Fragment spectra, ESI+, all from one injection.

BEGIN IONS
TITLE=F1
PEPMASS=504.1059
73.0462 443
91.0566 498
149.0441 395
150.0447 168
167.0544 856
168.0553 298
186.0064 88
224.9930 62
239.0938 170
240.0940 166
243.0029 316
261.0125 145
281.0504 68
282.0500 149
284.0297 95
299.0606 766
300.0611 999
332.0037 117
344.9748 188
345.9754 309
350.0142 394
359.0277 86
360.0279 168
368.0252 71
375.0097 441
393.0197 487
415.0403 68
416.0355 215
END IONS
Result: Likely siloxane background ion. Confidence 0.95. Elutes at 136 s.

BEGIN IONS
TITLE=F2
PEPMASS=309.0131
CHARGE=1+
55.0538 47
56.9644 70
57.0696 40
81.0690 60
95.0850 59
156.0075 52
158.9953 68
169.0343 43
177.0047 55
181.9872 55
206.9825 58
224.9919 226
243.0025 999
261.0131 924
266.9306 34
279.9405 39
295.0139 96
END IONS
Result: Low-mass fragments fit 95.0850 C7H11+, 81.0690 C6H9+. Elutes at 141 s.

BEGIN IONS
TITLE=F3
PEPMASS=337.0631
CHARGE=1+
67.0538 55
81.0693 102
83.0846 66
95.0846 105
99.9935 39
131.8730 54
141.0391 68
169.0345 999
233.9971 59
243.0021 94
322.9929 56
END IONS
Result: Tentatively Uric acid, O=c1[nH]c(=O)c2[nH]c(O)nc2[nH]1 (C5H4N4O3, [2M+H]+). This ion alone may not settle the call. Confidence 0.55. Elutes at 142 s.
Peak formulas, by exact mass: 169.0345 C5H5N4O3+

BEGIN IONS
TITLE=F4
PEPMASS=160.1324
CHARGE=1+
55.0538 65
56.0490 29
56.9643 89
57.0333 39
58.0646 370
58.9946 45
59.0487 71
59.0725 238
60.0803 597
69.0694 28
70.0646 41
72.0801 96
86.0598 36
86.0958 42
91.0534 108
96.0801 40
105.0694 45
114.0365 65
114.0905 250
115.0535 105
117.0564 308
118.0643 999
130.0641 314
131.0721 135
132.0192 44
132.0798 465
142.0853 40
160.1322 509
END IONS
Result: Tentative composition C8H18NO2+. Much of the strong signal is not assigned to this ion. Elutes at 145 s.

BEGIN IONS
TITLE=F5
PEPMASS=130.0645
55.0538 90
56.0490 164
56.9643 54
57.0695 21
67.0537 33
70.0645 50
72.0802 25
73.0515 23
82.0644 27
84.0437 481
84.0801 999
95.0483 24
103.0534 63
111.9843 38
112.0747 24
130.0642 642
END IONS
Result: Tentative composition C9H8N+. Much of the strong signal is not assigned to this ion. Elutes at 158 s.

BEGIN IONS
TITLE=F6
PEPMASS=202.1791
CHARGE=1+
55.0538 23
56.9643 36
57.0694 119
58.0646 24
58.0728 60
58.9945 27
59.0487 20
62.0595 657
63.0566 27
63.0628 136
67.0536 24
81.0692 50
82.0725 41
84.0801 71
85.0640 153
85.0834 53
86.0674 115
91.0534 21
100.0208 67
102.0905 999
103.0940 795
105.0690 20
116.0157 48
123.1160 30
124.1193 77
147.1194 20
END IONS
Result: Tentatively 4-Hydroxy-1-(2-hydroxyethyl)-2,2,6,6-tetramethylpiperidine, CC1(C)CC(O)CC(C)(C)N1CCO (C11H23NO2, [M+H]+). Confidence 0.52. Elutes at 162 s.
Peak formulas, by exact mass: 102.0905 C5H12NO+; 85.0640 C5H9O+; 84.0801 C5H10N+; 81.0692 C6H9+; 62.0595 C2H8NO+; 57.0694 C4H9+
Structure candidates for C11H23NO2 [M+H]+, most likely first: 4-Hydroxy-1-(2-hydroxyethyl)-2,2,6,6-tetramethylpiperidine, CC1(C)CC(O)CC(C)(C)N1CCO (0.52); 1-(1-hydroxyethyl)-2,2,6,6-tetramethylpiperidin-4-ol, CC(O)N1C(C)(C)CC(O)CC1(C)C (0.08); 1-(methoxymethyl)-2,2,6,6-tetramethylpiperidin-4-ol, COCN1C(C)(C)CC(O)CC1(C)C (0.06); 1-(2-hydroxyethyl)-2,2,5,6-tetramethylpiperidin-4-ol, CC1C(O)CC(C)(C)N(CCO)C1C (0.04); 1-hydroxy-2,2,6-trimethyl-6-propylpiperidin-4-ol, CCCC1(C)CC(O)CC(C)(C)N1O (0.03); other (0.27)

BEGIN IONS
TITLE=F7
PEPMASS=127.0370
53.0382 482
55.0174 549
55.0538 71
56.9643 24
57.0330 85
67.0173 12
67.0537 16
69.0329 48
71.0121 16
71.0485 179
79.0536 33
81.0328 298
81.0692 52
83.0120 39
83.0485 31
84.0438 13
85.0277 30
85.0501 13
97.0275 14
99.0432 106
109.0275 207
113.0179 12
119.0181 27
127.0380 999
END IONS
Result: Low-mass fragments fit 109.0275 C6H5O2+, 99.0432 C5H7O2+, 85.0277 C4H5O2+, 83.0485 C5H7O+, 83.0120 C4H3O2+, 81.0328 C5H5O+, 79.0536 C6H7+, 71.0485 C4H7O+, 69.0329 C4H5O+, 57.0330 C3H5O+, 55.0538 C4H7+, 55.0174 C3H3O+, 53.0382 C4H5+. Elutes at 178 s.

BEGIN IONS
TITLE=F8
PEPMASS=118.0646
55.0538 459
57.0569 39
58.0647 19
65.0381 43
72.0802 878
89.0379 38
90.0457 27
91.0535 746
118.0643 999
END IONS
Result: Tentative composition C8H8N+. Elutes at 182 s.

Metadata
Organism or sample type: Homo sapiens
Instrument: Orbitrap Fusion Lumos
Run details: method: C18 HSS T3, positive mode; extract: cold ethanol protein precipitation; material: plasma (NIST RM 8231 suite); group: suite 2 material A
Study: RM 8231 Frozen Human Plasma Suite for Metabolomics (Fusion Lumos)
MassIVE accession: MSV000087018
